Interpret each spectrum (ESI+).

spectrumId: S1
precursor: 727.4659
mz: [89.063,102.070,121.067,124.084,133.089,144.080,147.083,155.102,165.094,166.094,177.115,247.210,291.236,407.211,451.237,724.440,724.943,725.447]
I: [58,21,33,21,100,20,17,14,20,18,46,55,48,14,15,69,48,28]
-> Best ion formula, uncertain: C37H68NaO12+. This ion alone may not settle the call. Elutes at 6.9 min.

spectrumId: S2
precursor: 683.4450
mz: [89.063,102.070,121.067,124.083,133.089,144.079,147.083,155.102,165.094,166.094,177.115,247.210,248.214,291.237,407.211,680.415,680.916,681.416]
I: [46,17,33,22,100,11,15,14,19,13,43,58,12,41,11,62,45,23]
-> Best ion formula, uncertain: C35H64NaO11+. This scan alone may not settle the call. Elutes at 6.9 min.

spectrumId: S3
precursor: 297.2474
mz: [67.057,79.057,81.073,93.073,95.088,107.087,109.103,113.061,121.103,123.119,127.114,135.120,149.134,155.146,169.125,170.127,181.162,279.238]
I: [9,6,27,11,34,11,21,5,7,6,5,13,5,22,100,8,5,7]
assignment: [null,null,null,null,null,"C8H11+ (loss of C10H22O3)","C8H13+ (loss of C10H20O3)","C6H9O2+ (loss of C12H24O)","C9H13+ (loss of C9H20O3)","C9H15+ (loss of C9H18O3)","C8H15O+ (loss of C10H18O2)",null,"C11H17+ (loss of C7H16O3)",null,"C10H17O2+ (loss of C8H16O)",null,null,null]
-> Best ion formula, uncertain: C18H33O3+. This scan alone may not settle the call. Estimated probability 0.89. Elutes at 7.0 min.

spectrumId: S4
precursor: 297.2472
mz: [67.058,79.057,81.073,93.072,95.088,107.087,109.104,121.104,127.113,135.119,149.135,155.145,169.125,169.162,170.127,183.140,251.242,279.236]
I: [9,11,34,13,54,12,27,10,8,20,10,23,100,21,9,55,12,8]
assignment: [null,null,null,"C7H9+",null,"C8H11+ (loss of C10H22O3)",null,null,"C8H15O+ (loss of C10H18O2)",null,null,"C10H19O+ (loss of C8H14O2)","C10H17O2+ (loss of C8H16O)",null,null,"C11H19O2+ (loss of C7H14O)",null,"C18H31O2+ (loss of H2O)"]
-> Best ion formula, uncertain: C18H33O3+. This scan alone may not settle the call. Estimated probability 0.88. Elutes at 7.0 min.

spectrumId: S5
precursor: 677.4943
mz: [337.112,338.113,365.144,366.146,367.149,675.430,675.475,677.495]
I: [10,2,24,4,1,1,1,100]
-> Ranked ion formulas (unconfirmed): C40H70O6P+ (93% of fragment height). Elutes at 7.8 min.

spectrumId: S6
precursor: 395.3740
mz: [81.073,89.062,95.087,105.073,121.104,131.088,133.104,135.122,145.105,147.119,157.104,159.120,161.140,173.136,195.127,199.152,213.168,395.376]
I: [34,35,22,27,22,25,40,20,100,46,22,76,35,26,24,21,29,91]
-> Low-mass fragments fit 161.140 C6H17N4O+, 121.104 C9H13+, 95.087 C7H11+. Elutes at 7.8 min.

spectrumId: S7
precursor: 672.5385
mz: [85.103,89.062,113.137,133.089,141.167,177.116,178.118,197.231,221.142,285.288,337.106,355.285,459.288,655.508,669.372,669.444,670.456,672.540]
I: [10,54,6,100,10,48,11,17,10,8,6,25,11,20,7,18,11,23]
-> Precursor loses NH3 to 655.508. Low-mass fragments fit 85.103 C6H13+. Elutes at 7.8 min.

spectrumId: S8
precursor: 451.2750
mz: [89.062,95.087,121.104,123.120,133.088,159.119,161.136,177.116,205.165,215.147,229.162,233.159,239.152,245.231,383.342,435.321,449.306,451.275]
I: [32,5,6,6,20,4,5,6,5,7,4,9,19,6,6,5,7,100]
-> Low-mass fragments fit 95.087 C7H11+, 89.062 C4H9O2+. Often a marker: 89.062 (polyethylene glycol unit); isomers are possible. Elutes at 7.9 min.

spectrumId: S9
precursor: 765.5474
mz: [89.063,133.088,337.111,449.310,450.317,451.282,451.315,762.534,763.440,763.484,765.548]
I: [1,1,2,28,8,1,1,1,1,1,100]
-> Best ion formula, uncertain: C42H79NaO8P+. This ion alone may not settle the call. Elutes at 8.0 min.

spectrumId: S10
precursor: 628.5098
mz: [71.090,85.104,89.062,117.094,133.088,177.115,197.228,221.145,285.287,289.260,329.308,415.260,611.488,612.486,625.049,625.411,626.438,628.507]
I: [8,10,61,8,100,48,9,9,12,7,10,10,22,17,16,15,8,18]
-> Best ion formula, uncertain: C32H70NO10+. This scan alone may not settle the call. Elutes at 8.0 min.

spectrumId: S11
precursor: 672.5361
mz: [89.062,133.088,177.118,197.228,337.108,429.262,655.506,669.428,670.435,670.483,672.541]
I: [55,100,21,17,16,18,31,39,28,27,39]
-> Best ion formula, uncertain: C34H74NO11+. This scan alone may not settle the call. Elutes at 8.1 min.

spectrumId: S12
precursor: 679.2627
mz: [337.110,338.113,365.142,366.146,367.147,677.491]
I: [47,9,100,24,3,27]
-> Ranked ion formulas (unconfirmed): C33H43O15+ (84% of fragment height). Elutes at 8.1 min.

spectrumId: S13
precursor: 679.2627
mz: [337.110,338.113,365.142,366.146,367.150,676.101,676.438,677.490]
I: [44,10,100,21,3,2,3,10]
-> Ranked ion formulas (unconfirmed): C33H43O15+ (82% of fragment height). Elutes at 8.1 min.

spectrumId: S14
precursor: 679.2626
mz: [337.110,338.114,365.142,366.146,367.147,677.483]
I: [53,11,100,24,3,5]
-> Ranked ion formulas (unconfirmed): C33H43O15+ (88% of fragment height). Elutes at 8.2 min.

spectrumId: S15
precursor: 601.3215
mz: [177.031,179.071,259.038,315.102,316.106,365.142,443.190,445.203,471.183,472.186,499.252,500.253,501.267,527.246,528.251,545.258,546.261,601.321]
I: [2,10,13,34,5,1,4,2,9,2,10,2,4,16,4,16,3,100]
assignment: [null,null,null,null,null,null,null,null,"C20H33NaO9P+ (loss of C8H18O)",null,null,null,null,"C24H41NaO9P+ (loss of C4H10O)",null,"C24H43NaO10P+ (loss of C4H8)",null,"C28H51NaO10P+ (precursor)"]
-> Likely formula C28H51O10P ([M+Na]+, ion C28H51NaO10P+). This scan alone may not settle the call. Estimated probability 0.73. Elutes at 8.2 min.

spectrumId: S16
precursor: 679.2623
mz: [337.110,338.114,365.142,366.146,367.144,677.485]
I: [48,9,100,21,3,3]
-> Ranked ion formulas (unconfirmed): C33H43O15+ (90% of fragment height); C31H44NaO15+ (90% of fragment height). Elutes at 8.2 min.

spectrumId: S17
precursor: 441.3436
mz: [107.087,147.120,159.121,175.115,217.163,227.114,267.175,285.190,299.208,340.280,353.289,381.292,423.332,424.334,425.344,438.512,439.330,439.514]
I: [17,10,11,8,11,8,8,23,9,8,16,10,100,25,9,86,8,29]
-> Composition C29H45O3+; not identified further. This scan alone may not settle the call. Elutes at 8.2 min.

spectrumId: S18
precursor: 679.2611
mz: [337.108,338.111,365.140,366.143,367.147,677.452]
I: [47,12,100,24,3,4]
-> Ranked ion formulas (unconfirmed): C33H43O15+ (88% of fragment height). Elutes at 8.7 min.

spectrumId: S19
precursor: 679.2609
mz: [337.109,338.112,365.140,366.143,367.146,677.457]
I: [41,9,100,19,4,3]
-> Ranked ion formulas (unconfirmed): C33H43O15+ (90% of fragment height). Elutes at 8.8 min.

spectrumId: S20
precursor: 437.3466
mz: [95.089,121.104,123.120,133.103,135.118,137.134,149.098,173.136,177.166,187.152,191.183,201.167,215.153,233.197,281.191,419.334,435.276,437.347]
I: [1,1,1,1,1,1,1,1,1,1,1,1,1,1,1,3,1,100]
assignment: [null,null,null,"C10H13+","C10H15+","C10H17+","C10H13O+",null,"C13H21+",null,null,"C15H21+",null,null,"C20H25O+ (loss of C10H20O)","C30H43O+ (loss of H2O)",null,"C30H45O2+ (precursor)"]
-> Composition C30H45O2+; not identified further. This scan alone may not settle the call. Estimated probability 0.92. Elutes at 8.9 min.

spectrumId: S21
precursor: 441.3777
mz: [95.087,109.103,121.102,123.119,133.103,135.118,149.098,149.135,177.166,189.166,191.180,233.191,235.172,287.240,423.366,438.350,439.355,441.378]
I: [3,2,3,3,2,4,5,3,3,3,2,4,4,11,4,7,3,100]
assignment: ["C7H11+","C8H13+","C9H13+","C9H15+","C10H13+","C10H15+","C10H13O+","C11H17+","C13H21+","C14H21+","C14H23+","C16H25O+","C15H23O2+","C20H31O+ (loss of C10H18O)","C30H47O+ (loss of H2O)",null,null,"C30H49O2+ (precursor)"]
-> Likely formula C30H48O2 ([M+H]+, ion C30H49O2+). This scan alone may not settle the call. Estimated probability 0.71. Elutes at 8.9 min.
Possible structures for C30H48O2 [M+H]+ (probability): 11-oxo-alpha-amyrin, CC1CCC2(C)CCC3(C)C(=CC(=O)C4C5(C)CCC(O)C(C)(C)C5CCC43C)C2C1C (0.12); 11-oxo-beta-amyrin, CC1(C)CCC2(C)CCC3(C)C(=CC(=O)C4C5(C)CCC(O)C(C)(C)C5CCC43C)C2C1 (0.10); none of these (0.78)

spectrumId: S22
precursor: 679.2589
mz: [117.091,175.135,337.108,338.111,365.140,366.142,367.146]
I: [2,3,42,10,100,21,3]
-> Ranked ion formulas (unconfirmed): C33H43O15+ (93% of fragment height); C31H44NaO15+ (93% of fragment height); C28H43N2O17+ (93% of fragment height). Elutes at 9.0 min.

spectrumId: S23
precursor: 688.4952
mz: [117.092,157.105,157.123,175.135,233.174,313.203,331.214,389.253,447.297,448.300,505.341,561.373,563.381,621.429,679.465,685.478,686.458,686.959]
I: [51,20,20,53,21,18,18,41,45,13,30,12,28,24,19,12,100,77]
assignment: ["C6H13O2+",null,"C9H17O2+","C9H19O3+","C12H25O4+","C17H29O5+","C17H31O6+","C20H37O7+","C23H43O8+",null,"C26H49O9+ (loss of C11H21NO)","C29H53O10+ (loss of C8H17N)","C29H55O10+ (loss of C8H15N)",null,null,null,null,null]
-> Best ion formula, uncertain: C37H70NO10+. This ion alone may not settle the call. Estimated probability 0.55. Elutes at 9.0 min.

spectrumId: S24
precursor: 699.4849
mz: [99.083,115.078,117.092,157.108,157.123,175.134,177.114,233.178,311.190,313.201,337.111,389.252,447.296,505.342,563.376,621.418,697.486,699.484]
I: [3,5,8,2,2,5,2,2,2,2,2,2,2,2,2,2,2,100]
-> A weak lead: PC 30:4, C38H68NO8P, [M+H]+. What was isolated is the M+1 isotope of that ion. Estimated probability 0.58. Elutes at 9.1 min.

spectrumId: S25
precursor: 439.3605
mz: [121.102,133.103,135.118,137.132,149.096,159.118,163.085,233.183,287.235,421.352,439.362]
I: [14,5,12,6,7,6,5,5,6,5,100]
assignment: ["C9H13+","C10H13+","C10H15+","C10H17+","C10H13O+","C12H15+",null,null,null,"C30H45O+ (loss of H2O)","C30H47O2+ (precursor)"]
-> Best ion formula, uncertain: C30H47O2+. Estimated probability 0.81. Elutes at 9.1 min.
Possible structures for C30H46O2 [M+H]+ (probability): CC(C)C1=C2CCC3(C)C(CCC4C5C6(CCC5(C(C)C)OC6=O)CCC43C)C2(C)CC1 (0.22); CC(C)C1=C2CCC3(C)C(CCC4C5C6(CCC(C)C5(C)OC6=O)CCC43C)C2(C)CC1 (0.09); none of these (0.69)

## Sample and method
Organism or sample type: Homo sapiens
MS platform: maXis
Preparation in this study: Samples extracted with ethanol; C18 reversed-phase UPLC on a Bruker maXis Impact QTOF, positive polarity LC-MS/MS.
Method: C18 RP-UPLC maXis Impact positive mode
Clinical group: healthy late preterm infant
Material: oral cavity swab
